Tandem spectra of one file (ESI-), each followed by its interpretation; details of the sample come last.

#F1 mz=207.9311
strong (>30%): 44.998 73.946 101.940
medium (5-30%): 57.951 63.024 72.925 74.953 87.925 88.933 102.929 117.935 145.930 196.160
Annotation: Likely inorganic or metal-containing ion. (p = 0.80). RT 464 s. CE 35.

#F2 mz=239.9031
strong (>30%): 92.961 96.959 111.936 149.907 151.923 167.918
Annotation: Likely inorganic or metal-containing ion. (p = 0.80). RT 464 s. CE 35.

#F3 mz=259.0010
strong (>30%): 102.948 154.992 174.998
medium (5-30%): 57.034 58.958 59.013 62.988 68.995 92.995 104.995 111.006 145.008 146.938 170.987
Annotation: No annotation. RT 465 s. CE 35.

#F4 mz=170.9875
strong (>30%): 92.995 [C3F3- (loss of C2F2O)] 104.995 [C4F3- (loss of CF2O)] 114.951
medium (5-30%): 44.998 54.998 [C3F- (loss of C2F4O)] 68.995 [CF3- (loss of C4F2O)] 96.941 98.956 120.990 [C4F3O- (loss of CF2)] 126.880 127.076 142.946 142.992 [C4F5- (loss of CO)] 170.987 [precursor]
Annotation: Best ion formula, uncertain: C5F5O-. This spectrum alone may not be enough to confirm it. (p = 0.68) The spectrum may be mixed. RT 465 s. CE 35.

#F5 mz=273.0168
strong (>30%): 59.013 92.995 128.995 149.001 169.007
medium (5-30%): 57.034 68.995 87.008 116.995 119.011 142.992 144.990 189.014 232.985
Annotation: No annotation. RT 466 s. CE 35.

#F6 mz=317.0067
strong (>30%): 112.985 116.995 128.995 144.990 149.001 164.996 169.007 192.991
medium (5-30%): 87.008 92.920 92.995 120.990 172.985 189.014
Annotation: Ranked ion formulas (unconfirmed): C10H5F3N4O3P- (92% of fragment height). Assuming C10H5F3N4O3P-: fragments: 116.995 C5F3-, 92.995 C3F3-. The spectrum may be mixed. RT 466 s. CE 35.

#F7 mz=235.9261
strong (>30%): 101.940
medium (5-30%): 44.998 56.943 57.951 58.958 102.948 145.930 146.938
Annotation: Likely inorganic or metal-containing ion. (p = 0.80). RT 467 s. CE 35.

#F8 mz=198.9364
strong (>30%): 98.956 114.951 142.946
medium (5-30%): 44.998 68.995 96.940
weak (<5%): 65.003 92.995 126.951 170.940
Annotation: Likely inorganic or metal-containing ion. (p = 0.80). RT 467 s. CE 35.

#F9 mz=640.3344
strong (>30%): 74.024 [C2H4NO2-] 85.029 [C4H5O2-] 113.024 [C5H5O3-] 464.299 [C26H42NO6- (loss of C6H8O6)] 640.331 [precursor]
medium (5-30%): 71.013 [C3H3O2-] 309.157 [C16H23NO5-•] 332.088 [C17H16O7-•]
Annotation: [M-H]- of C32H51NO12; a weak lead is CC(CCC(=O)NCC(=O)O)C1CCC2C3C(O)CC4CC(OC5OC(C(=O)O)C(O)C(O)C5O)CCC4(C)C3CC(O)C12C or something close to it. Likely class: Steroids and steroid derivatives. (p = 0.51). RT 467 s. CE 35.
Candidates for C32H51NO12 [M-H]-, with the chance of each: CC(CCC(=O)NCC(=O)O)C1CCC2C3C(O)CC4CC(OC5OC(C(=O)O)C(O)C(O)C5O)CCC4(C)C3CC(O)C12C, p=0.13; CC(CCC(=O)NCC(=O)O)C1CCC2C3C(OC4OC(C(=O)O)C(O)C(O)C4O)C(O)C4CC(O)CCC4(C)C3CCC12C (in silico), p=0.06; CC(CCC(=O)NCC(=O)O)C1CCC2C3CCC4CC(OC5OC(C(=O)O)C(O)C(O)C5O)CC(O)C4(C)C3CC(O)C12C, p=0.04; CC(CCC(=O)NCC(=O)O)C1CCC2C3C(O)C(OC4OC(C(=O)O)C(O)C(O)C4O)C4CC(O)CCC4(C)C3CCC12C (in silico), p=0.03; something else, p=0.74

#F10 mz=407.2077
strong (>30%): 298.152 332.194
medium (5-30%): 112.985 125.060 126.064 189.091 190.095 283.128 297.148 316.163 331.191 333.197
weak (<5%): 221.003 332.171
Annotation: The ion is C22H31O7-. Much of the strong signal is not assigned to this ion. RT 467 s. CE 35.

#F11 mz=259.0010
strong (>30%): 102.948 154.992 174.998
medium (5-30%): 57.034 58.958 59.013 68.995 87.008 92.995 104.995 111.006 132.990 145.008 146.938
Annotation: No confident match or formula. RT 468 s. CE 35.

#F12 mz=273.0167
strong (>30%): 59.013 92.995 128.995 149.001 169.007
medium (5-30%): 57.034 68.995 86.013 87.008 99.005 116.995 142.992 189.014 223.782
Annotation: No annotation. RT 469 s. CE 35.

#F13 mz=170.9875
strong (>30%): 92.995 [C3F3- (loss of C2F2O)] 104.995 [C4F3- (loss of CF2O)] 114.951
medium (5-30%): 44.998 54.998 [C3F- (loss of C2F4O)] 68.995 [CF3- (loss of C4F2O)] 82.994 [C4FO- (loss of CF4)] 96.941 98.956 120.990 [C4F3O- (loss of CF2)] 126.880 127.076 142.946 142.992 [C4F5- (loss of CO)]
Annotation: Best ion formula, uncertain: C5F5O-. This spectrum alone may not be enough to confirm it. (p = 0.68) The spectrum may be mixed. RT 469 s. CE 35.

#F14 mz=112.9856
strong (>30%): 44.998 68.995 [CF3- (loss of CO2)]
Annotation: [M-H]- of C2HF3O2, probably Trifluoroacetic acid, O=C(O)C(F)(F)F. Likely class: Carboxylic acids and derivatives. (p = 0.81). RT 469 s. CE 35.
Candidates for C2HF3O2 [M-H]-, with the chance of each: Trifluoroacetic acid, O=C(O)C(F)(F)F, p=0.81; something else, p=0.19

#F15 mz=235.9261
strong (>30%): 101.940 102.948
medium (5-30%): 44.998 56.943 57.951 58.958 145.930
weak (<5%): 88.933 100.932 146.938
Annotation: Likely inorganic or metal-containing ion. (p = 0.80). RT 470 s. CE 35.

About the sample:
Source: Homo sapiens
Acquired on: Thermo Orbitrap Fusion Lumos Tribrid
Sample metadata: method: reversed-phase negative; treatment: CD19 CAR T cell therapy; time: day 28 after CAR T infusion; material: bone marrow serum; clinical group: leukemia, long-term responder to CD19 CAR T therapy; sample source: Bone marrow serum
Dataset: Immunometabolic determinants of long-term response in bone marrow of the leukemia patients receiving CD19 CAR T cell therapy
